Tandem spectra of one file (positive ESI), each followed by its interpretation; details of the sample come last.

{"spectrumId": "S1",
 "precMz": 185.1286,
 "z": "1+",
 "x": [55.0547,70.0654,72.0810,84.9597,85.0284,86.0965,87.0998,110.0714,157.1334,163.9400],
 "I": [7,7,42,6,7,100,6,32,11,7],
 "ann": ["C4H7+","C4H8N+","C4H10N+","","C4H5O2+","C5H12N+ loss of C4H5NO2","","","C8H17N2O+ loss of CO",""]}
-> Ion C9H17N2O2+, likely [M+H]+ of C9H16N2O2; structure open. Class: Carboxylic acids and derivatives. (p = 0.81). It comes off at 1.3 min.

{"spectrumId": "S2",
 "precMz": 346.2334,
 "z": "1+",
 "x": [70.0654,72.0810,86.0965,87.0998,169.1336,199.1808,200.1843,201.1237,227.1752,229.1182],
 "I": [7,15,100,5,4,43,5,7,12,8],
 "ann": ["C4H8N+","C4H10N+","C5H12N+","","","C11H23N2O+","","C9H17N2O3+","C12H23N2O2+","C10H17N2O4+"]}
-> Tentatively Leu-Leu-Thr, CC(C)CC(N)C(=O)NC(CC(C)C)C(=O)NC(C(=O)O)C(C)O or a related isomer (C16H31N3O5, [M+H]+). Class: Polypeptides. (p = 0.50). It comes off at 1.3 min.

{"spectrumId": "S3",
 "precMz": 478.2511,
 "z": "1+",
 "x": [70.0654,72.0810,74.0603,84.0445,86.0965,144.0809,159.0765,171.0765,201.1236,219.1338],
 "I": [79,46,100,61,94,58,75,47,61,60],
 "ann": ["C4H8N+","C4H10N+","C3H8NO+","C4H6NO+","C5H12N+","C10H10N+","C6H11N2O3+","C7H11N2O3+","C9H17N2O3+","C9H19N2O4+"]}
-> Tentatively CCC(C)C(NC(=O)C(CO)NC(=O)C(C)N)C(=O)NC(C(=O)NC(CO)C(=O)O)C(C)O or a related isomer (C19H35N5O9, [M+H]+). (p = 0.51). It comes off at 1.3 min.

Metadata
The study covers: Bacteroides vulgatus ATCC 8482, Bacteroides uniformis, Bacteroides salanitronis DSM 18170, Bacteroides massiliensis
Instrument: Q Exactive
Preparation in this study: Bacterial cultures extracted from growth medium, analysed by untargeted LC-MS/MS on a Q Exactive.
Run details: treatment: bile acids added; strain: G000209385 | Lachnospiraceae bacterium 2_1_58; time: 72 h; material: bacterial culture
Dataset: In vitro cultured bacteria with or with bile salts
